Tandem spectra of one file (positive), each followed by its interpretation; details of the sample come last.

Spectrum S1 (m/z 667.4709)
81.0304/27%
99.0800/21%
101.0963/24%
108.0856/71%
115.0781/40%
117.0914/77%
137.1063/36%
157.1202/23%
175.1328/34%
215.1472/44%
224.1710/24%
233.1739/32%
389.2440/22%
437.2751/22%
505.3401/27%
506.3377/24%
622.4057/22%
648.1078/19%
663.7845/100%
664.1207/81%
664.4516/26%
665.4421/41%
Fragments with one fitting formula: 117.0914 C6H13O2+, 101.0963 C6H13O+. Retention 566 s.

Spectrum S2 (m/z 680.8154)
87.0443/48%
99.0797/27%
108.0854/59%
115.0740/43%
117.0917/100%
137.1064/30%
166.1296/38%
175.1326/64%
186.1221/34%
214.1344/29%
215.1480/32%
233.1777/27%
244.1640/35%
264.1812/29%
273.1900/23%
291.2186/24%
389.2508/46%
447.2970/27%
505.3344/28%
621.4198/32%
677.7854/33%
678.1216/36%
Fragments with one fitting formula: 117.0917 C6H13O2+, 87.0443 C4H7O2+. Retention 568 s.

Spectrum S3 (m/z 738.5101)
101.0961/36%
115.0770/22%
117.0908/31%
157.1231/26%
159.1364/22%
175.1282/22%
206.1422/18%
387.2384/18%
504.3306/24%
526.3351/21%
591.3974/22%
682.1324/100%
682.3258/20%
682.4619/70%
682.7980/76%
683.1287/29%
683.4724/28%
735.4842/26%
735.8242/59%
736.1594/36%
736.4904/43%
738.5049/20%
Fragments with one fitting formula: 157.1231 C9H17O2+, 101.0961 C6H13O+. Retention 569 s.

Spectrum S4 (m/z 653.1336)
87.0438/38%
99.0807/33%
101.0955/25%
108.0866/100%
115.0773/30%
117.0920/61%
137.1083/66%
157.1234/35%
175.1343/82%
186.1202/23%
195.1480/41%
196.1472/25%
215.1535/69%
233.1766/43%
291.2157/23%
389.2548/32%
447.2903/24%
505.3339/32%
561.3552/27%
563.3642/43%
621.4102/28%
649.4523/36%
Fragments with one fitting formula: 99.0807 C6H11O+, 87.0438 C4H7O2+. Retention 571 s.

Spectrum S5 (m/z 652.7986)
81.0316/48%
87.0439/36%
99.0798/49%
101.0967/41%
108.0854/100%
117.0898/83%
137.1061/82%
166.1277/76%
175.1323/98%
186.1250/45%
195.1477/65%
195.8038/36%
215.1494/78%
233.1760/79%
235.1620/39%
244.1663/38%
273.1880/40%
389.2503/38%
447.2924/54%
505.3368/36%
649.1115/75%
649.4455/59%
Fragments with one fitting formula: 101.0967 C6H13O+, 87.0439 C4H7O2+. Retention 572 s.

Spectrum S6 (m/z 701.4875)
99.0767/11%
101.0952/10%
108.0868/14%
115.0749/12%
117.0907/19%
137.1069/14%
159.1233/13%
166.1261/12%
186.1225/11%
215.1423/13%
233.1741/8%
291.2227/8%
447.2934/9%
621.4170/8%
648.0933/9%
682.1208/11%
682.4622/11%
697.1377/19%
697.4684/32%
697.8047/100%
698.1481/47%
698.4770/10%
Fragments with one fitting formula: 137.1069 C8H13N2+. Retention 573 s.

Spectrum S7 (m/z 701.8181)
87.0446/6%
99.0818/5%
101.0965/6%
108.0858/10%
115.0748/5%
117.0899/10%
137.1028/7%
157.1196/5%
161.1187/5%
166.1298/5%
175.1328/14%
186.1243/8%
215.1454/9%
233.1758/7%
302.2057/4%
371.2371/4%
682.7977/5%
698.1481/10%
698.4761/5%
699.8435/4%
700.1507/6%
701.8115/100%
Fragments with one fitting formula: 101.0965 C6H13O+, 87.0446 C4H7O2+. Retention 574 s.

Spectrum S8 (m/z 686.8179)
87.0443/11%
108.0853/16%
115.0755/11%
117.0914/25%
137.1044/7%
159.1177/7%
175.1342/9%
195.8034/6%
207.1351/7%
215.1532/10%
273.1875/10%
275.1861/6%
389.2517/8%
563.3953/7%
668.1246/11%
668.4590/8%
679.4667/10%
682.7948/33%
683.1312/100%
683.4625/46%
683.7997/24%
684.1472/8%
Fragments with one fitting formula: 159.1177 C12H15+, 117.0914 C6H13O2+, 115.0755 C6H11O2+, 87.0443 C4H7O2+. Retention 576 s.

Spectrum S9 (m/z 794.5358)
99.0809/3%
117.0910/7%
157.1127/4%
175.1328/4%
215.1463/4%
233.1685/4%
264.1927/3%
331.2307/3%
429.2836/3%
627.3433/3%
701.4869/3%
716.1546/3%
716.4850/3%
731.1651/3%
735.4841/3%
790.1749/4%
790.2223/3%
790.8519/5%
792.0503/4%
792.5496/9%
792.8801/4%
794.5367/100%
Fragments with one fitting formula: 117.0910 C6H13O2+, 99.0809 C6H11O+. Retention 576 s.

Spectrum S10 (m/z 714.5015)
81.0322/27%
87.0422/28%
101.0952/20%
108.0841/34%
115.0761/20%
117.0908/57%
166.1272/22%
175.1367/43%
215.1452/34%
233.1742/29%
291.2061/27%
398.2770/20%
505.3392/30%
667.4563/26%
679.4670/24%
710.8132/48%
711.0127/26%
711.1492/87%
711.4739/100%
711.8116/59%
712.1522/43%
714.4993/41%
Mass differences fit H2O + NH3 to 679.4670. Fragments with one fitting formula: 115.0761 C6H11O2+. Retention 577 s.

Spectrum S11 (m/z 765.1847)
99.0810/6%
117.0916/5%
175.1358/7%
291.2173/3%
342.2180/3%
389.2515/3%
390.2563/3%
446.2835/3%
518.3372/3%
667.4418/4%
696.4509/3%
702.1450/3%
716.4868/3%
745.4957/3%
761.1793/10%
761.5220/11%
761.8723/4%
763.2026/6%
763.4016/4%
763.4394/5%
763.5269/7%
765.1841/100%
Best ion formula, uncertain: C32H38NaO20+. Retention 578 s.

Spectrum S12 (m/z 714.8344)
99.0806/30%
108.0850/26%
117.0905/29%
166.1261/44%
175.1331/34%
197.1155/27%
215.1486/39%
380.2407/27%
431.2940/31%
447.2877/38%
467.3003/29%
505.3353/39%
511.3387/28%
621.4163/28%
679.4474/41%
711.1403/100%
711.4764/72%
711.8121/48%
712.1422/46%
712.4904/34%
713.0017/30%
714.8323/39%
Fragments with one fitting formula: 99.0806 C6H11O+. Retention 579 s.

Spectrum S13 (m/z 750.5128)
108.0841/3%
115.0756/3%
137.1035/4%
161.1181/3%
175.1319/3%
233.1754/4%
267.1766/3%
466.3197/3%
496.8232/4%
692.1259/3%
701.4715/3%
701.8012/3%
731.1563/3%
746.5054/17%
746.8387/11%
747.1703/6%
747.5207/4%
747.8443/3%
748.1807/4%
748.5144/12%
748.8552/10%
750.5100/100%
Fragments with one fitting formula: 161.1181 C8H17O3+, 115.0756 C6H11O2+. Retention 579 s.

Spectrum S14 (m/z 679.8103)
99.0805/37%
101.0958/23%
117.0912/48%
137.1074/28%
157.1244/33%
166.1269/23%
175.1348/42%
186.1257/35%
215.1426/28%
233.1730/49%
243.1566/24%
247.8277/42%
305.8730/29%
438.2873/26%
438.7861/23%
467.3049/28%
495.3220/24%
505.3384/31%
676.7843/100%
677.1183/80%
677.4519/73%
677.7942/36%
Fragments with one fitting formula: 137.1074 C8H13N2+, 117.0912 C6H13O2+, 99.0805 C6H11O+. Retention 581 s.

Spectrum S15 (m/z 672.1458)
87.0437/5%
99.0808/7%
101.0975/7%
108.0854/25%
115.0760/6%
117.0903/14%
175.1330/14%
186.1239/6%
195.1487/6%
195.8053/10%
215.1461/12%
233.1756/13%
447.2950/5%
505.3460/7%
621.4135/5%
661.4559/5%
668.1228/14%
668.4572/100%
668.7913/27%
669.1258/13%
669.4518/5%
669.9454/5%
Fragments with one fitting formula: 115.0760 C6H11O2+, 99.0808 C6H11O+, 87.0437 C4H7O2+. Retention 582 s.
